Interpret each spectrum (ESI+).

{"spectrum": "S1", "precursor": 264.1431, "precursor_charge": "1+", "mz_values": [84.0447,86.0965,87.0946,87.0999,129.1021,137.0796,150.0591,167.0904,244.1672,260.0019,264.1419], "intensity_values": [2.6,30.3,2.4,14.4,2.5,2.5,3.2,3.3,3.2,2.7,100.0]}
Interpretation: Fragments with one fitting formula: 129.1021 C6H13N2O+, 86.0965 C5H12N+, 84.0447 C4H6NO+. Possible markers: 86.0965 (leucine or isoleucine immonium). No confident formula. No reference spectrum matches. RT 1.4 min.

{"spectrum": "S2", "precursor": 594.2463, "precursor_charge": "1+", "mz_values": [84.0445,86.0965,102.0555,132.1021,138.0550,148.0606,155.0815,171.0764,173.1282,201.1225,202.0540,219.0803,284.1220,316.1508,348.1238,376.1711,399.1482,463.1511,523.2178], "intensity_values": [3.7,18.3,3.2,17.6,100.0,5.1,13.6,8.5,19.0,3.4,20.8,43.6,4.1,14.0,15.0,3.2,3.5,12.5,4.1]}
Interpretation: C23H40N5O11S+; most likely C23H39N5O11S as [M+H]+. No structure assigned. A better scan would help confirm this. RT 1.5 min.
Structure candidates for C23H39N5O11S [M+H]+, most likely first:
- CSCCC(NC(=O)C(CC(=O)O)NC(=O)C(NC(=O)C(N)C(C)O)C(C)C)C(=O)NC(CCC(=O)O)C(=O)O (in silico) (0.12)
- other (0.88)
Annotated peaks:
- 86.0965 = C5H12N+
- 132.1021 = C6H14NO2+
- 138.0550 = C7H8NO2+
- 148.0606 = C5H10NO4+
- 155.0815 = C7H11N2O2+
- 171.0764 = C7H11N2O3+
- 173.1282 = C8H17N2O2+
- 202.0540 = C8H12NO3S+
- 284.1220 = C16H18N3S+
- 316.1508 = C13H22N3O6+
- 348.1238 = C15H24O7S+•

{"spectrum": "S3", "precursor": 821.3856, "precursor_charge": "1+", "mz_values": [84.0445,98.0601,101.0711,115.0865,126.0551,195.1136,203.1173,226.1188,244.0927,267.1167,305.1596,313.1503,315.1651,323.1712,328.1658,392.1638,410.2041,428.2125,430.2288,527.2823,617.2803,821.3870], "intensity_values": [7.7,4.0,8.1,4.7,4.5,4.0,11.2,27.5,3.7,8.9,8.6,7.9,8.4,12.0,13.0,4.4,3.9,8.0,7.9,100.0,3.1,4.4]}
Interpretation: Fragments with one fitting formula: 101.0711 C4H9N2O+, 84.0445 C4H6NO+. No confident formula. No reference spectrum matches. RT 2.1 min.

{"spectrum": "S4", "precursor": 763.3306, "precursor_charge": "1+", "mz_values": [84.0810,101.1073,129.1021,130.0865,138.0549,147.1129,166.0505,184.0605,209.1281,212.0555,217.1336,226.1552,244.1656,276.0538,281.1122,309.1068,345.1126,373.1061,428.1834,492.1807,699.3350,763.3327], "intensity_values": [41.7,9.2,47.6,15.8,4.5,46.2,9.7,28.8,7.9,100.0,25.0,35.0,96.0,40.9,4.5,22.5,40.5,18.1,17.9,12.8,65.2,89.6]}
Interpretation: Best ion formula, uncertain: C35H51N6O11S+. RT 2.3 min.
Annotated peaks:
- 84.0810 = C5H10N+
- 101.1073 = C5H13N2+
- 129.1021 = C6H13N2O+
- 130.0865 = C6H12NO2+
- 138.0549 = C7H8NO2+
- 147.1129 = C6H15N2O2+
- 166.0505 = C8H8NO3+
- 184.0605 = C8H10NO4+
- 209.1281 = C11H17N2O2+
- 212.0555 = C9H10NO5+
- 217.1336 = C13H17N2O+
- 226.1552 = C11H20N3O2+
- 244.1656 = C11H22N3O3+
- 276.0538 = C10H14NO6S+
- 309.1068 = C12H15N5O5+•
- 373.1061 = C15H21N2O7S+
- 492.1807 = C23H30N3O7S+
- 699.3350 = C34H47N6O10+ (CH4OS lost)
- 763.3327 = C35H51N6O11S+ precursor

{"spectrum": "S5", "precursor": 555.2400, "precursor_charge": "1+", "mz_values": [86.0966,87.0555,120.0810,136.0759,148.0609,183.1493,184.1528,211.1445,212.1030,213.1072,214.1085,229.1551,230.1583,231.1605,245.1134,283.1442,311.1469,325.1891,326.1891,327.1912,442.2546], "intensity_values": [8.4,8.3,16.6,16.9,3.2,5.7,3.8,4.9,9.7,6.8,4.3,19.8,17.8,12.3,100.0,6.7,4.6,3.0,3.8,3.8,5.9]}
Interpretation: Fragments with one fitting formula: 136.0759 C8H10NO+, 120.0810 C8H10N+, 87.0555 C3H7N2O+, 86.0966 C5H12N+. Possible markers: 136.0759 (tyrosine immonium), 120.0810 (phenylalanine immonium). No confident formula. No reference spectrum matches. RT 2.3 min.

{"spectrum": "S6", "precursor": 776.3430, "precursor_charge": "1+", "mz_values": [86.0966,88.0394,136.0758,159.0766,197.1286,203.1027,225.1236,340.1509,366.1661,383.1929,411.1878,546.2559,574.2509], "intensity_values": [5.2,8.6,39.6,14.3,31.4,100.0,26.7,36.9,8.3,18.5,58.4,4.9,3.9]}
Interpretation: Fragments with one fitting formula: 159.0766 C6H11N2O3+, 136.0758 C8H10NO+, 88.0394 C3H6NO2+, 86.0966 C5H12N+. Possible markers: 136.0758 (tyrosine immonium). No confident formula. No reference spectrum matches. RT 2.3 min.

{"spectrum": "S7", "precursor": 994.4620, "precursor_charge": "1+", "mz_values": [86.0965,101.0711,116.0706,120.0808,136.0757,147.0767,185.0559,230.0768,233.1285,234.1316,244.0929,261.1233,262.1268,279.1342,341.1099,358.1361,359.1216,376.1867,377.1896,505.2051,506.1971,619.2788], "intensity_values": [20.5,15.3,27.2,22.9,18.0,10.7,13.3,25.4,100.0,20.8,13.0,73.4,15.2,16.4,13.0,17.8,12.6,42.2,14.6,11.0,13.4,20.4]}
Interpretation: Fragments with one fitting formula: 147.0767 C5H11N2O3+, 136.0757 C8H10NO+, 120.0808 C8H10N+, 116.0706 C5H10NO2+, 101.0711 C4H9N2O+, 86.0965 C5H12N+. Possible markers: 136.0757 (tyrosine immonium), 120.0808 (phenylalanine immonium). No confident formula. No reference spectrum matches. RT 2.8 min.

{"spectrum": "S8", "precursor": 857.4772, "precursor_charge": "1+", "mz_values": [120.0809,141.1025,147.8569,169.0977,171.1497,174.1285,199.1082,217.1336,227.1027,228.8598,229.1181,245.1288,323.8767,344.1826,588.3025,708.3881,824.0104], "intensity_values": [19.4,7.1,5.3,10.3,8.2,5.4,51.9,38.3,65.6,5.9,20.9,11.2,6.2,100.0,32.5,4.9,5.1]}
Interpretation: Best ion formula, uncertain: C42H65N8O11+. RT 2.9 min.
Structure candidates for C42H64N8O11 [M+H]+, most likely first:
- CC(NC(=O)C(NC(=O)C(N)C(C)C)C(C)C)C(=O)N1CCCC1C(=O)NC(Cc1ccccc1)C(=O)N1CCCC1C(=O)NC(CCC(=O)O)C(=O)NC(C(=O)O)C(C)C (in silico) (0.11)
- other (0.89)
Annotated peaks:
- 120.0809 = C8H10N+
- 141.1025 = C7H13N2O+
- 169.0977 = C8H13N2O2+
- 171.1497 = C9H19N2O+
- 174.1285 = C12H16N+
- 199.1082 = C9H15N2O3+
- 217.1336 = C13H17N2O+
- 227.1027 = C10H15N2O4+
- 229.1181 = C10H17N2O4+
- 245.1288 = C14H17N2O2+
- 588.3025 = C29H42N5O8+

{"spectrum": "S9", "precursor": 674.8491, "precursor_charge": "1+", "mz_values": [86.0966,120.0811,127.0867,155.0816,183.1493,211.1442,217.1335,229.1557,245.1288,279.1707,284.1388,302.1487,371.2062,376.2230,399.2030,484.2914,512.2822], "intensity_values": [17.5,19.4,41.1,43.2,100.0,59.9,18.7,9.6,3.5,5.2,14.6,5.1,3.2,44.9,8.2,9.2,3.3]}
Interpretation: Fragments with one fitting formula: 155.0816 C7H11N2O2+, 127.0867 C6H11N2O+, 120.0811 C8H10N+, 86.0966 C5H12N+. Possible markers: 120.0811 (phenylalanine immonium), 86.0966 (leucine or isoleucine immonium). No confident formula. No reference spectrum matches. RT 3.3 min.

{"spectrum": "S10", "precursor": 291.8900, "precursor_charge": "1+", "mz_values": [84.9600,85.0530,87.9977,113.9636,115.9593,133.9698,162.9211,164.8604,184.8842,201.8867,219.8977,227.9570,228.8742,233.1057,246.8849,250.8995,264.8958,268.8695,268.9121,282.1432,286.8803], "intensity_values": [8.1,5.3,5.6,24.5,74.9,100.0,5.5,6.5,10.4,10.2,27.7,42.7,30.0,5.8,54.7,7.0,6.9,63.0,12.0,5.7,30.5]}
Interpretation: Reads as inorganic or metal-containing ion. RT 7.8 min.

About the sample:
The study covers: Pseudomonas, Bacillus
MS platform: Q Exactive
Study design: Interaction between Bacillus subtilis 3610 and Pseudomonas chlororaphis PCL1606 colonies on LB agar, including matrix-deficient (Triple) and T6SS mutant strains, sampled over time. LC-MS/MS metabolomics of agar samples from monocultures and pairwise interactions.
Sample metadata: time: 24 h; medium: LB agar
Study: Pseud Bac timecourse 2
Accession: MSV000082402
